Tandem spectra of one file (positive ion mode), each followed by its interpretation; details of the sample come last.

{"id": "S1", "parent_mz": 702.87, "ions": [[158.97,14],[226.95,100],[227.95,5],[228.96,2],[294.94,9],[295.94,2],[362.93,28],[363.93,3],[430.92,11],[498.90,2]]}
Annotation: Reads as salt cluster ion (C7H14O21P2Na9+). This scan alone may not settle the call. Retention time: 789 s.

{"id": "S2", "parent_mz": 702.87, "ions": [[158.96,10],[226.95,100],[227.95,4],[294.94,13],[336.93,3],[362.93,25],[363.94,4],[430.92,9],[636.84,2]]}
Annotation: Reads as salt cluster ion (C7H14O21P2Na9+). This scan alone may not settle the call. Retention time: 792 s.

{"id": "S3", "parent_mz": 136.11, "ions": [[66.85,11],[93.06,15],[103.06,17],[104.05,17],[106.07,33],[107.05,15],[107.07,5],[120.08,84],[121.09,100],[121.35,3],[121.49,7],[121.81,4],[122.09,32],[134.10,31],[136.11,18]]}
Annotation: Ion formula C9H14N+; adduct and structure open. This scan alone may not settle the call. Retention time: 793 s.

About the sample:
Source: Homo sapiens
Acquired on: maXis
Preparation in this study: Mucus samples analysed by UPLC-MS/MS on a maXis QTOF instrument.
Material: lung mucus (sputum)
Project: CF sinusitis samples
